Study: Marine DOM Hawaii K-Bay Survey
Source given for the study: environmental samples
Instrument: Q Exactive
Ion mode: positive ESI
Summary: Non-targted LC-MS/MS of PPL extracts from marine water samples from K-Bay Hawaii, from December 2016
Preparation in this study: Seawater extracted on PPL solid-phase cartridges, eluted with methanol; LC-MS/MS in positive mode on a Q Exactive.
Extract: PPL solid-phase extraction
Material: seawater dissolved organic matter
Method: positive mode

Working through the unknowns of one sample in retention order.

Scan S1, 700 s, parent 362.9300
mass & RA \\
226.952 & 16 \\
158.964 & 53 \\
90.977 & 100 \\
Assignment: Probably not a sample metabolite as such: salt cluster ion, C2H9O10SNa6+.

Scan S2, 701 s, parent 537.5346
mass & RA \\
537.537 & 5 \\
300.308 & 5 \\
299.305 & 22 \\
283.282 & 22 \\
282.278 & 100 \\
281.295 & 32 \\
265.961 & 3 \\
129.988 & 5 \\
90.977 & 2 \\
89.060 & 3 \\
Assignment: [M+H]+ of C34H68N2O2; a weak lead is N-[2-(hexadecanoylamino)ethyl]hexadecanamide, CCCCCCCCCCCCCCCC(=O)NCCNC(=O)CCCCCCCCCCCCCCC or something close to it. Likely class: Fatty Acyls.
Fragment ions: 281.295 C18H37N2+ | 282.278 C18H36NO+ | 299.305 C18H39N2O+ | 537.537 C34H69N2O2+ (precursor)
Structure candidates for C34H68N2O2 [M+H]+, most likely first: N-[2-(hexadecanoylamino)ethyl]hexadecanamide, CCCCCCCCCCCCCCCC(=O)NCCNC(=O)CCCCCCCCCCCCCCC 0.68 | other 0.32

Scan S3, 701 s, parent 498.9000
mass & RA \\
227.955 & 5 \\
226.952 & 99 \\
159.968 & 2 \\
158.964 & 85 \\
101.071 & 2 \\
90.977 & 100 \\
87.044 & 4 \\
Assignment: Probably not a sample metabolite as such: salt cluster ion, C7H3O10F6Na6+.

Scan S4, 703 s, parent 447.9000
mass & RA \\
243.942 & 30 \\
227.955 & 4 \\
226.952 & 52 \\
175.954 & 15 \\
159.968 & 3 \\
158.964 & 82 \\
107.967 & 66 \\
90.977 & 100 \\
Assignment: Reads as inorganic or metal-containing ion.

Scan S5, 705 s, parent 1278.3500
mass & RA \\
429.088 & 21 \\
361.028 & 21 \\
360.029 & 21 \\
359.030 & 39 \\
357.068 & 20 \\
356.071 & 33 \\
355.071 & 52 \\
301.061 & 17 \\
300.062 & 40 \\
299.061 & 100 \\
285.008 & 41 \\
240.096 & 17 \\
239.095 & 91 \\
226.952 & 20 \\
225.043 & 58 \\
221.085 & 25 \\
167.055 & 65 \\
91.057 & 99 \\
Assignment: Reads as siloxane background ion.

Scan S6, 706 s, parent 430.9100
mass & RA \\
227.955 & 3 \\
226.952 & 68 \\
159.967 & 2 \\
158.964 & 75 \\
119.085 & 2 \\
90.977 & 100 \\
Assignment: Reads as inorganic or metal-containing ion.

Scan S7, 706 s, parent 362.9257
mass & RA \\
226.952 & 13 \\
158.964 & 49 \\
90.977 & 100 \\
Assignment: Probably not a sample metabolite as such: salt cluster ion, C5H5O10Na6+.

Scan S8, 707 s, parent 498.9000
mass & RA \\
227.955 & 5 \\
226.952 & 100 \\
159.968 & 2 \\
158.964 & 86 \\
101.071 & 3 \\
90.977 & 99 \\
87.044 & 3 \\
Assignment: Probably not a sample metabolite as such: salt cluster ion, C7H3O10F6Na6+.

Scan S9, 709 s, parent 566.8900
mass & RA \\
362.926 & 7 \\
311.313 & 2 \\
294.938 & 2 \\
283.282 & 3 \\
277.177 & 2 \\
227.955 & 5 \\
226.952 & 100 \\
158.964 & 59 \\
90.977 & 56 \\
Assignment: Reads as inorganic or metal-containing ion.

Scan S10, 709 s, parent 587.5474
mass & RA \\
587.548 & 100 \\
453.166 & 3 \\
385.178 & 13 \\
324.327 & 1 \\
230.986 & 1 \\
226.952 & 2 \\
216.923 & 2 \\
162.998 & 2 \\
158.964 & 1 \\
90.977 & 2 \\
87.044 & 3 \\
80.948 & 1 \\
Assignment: Best ion formula, uncertain: C36H72N2NaO2+. This ion alone may not settle the call.

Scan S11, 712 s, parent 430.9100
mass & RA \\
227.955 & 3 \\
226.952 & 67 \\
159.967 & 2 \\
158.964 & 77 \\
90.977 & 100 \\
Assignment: Reads as inorganic or metal-containing ion.

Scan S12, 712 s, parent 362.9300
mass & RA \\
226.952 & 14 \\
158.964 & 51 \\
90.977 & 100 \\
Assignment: Probably not a sample metabolite as such: salt cluster ion, C2H9O10SNa6+.

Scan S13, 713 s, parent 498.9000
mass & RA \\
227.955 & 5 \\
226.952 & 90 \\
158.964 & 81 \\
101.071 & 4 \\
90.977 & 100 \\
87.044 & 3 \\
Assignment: Probably not a sample metabolite as such: salt cluster ion, C7H3O10F6Na6+.

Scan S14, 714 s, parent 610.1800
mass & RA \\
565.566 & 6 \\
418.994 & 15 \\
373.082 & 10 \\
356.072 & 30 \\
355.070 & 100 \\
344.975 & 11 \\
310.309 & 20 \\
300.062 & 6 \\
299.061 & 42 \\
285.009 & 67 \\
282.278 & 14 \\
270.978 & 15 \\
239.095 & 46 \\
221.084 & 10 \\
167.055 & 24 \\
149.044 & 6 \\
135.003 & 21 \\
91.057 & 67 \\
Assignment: Reads as siloxane background ion.

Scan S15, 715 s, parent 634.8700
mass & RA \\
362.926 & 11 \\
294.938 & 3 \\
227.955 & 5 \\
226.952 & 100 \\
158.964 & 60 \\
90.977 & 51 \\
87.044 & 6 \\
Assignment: Reads as inorganic or metal-containing ion.

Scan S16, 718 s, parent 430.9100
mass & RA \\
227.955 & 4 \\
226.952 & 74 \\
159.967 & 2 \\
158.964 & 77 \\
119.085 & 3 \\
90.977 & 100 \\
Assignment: Reads as inorganic or metal-containing ion.

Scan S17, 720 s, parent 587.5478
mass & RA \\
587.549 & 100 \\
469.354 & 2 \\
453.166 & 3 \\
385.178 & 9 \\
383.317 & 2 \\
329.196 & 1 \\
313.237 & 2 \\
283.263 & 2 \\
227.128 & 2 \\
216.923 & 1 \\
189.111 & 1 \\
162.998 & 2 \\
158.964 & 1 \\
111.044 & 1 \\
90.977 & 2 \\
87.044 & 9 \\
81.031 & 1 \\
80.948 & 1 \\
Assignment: Fragments with one fitting formula: 87.044 C4H7O2+. Formula: undetermined. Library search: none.

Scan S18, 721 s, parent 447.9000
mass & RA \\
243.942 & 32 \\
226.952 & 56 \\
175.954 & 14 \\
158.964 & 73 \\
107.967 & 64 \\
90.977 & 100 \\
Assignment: Reads as inorganic or metal-containing ion.

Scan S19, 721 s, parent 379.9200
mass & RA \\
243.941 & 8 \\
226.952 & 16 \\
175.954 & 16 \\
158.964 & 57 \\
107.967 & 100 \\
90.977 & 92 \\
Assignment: Reads as inorganic or metal-containing ion.

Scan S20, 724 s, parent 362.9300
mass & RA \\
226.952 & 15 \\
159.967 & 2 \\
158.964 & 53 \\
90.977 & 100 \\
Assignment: Probably not a sample metabolite as such: salt cluster ion, C2H9O10SNa6+.

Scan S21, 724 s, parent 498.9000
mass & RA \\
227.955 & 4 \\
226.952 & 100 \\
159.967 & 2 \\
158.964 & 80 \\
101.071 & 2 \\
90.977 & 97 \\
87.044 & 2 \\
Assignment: Probably not a sample metabolite as such: salt cluster ion, C7H3O10F6Na6+.

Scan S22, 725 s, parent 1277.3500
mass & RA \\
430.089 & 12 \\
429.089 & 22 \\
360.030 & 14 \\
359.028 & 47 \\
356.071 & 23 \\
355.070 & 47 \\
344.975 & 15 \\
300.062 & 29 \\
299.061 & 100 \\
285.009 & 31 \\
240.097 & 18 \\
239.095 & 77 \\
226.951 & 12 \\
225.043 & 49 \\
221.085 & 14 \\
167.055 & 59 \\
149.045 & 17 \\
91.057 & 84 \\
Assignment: Reads as siloxane background ion.

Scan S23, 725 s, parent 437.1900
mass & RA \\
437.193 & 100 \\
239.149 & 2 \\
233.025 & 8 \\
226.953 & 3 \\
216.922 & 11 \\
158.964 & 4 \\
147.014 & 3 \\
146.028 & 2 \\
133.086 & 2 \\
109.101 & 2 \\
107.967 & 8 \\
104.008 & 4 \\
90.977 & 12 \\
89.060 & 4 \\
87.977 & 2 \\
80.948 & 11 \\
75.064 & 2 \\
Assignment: Fragments with one fitting formula: 133.086 C6H13O3+, 109.101 C8H13+, 89.060 C4H9O2+. Often a marker: 133.086 (polyethylene glycol unit), 89.060 (polyethylene glycol unit); isomers are possible. Formula: undetermined. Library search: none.

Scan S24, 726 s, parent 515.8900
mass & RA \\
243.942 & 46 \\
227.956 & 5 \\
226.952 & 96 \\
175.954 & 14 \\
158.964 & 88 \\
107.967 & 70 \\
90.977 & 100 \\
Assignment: Reads as inorganic or metal-containing ion.

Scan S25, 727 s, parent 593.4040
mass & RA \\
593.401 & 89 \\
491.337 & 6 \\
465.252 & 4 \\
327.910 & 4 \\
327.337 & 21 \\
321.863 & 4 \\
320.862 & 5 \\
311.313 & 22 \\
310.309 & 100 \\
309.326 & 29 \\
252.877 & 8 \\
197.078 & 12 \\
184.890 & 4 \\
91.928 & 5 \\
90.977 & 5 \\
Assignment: Best ion formula, uncertain: C32H58NaO8+. A better scan would help confirm this. Much of the strong signal is not assigned to this ion.
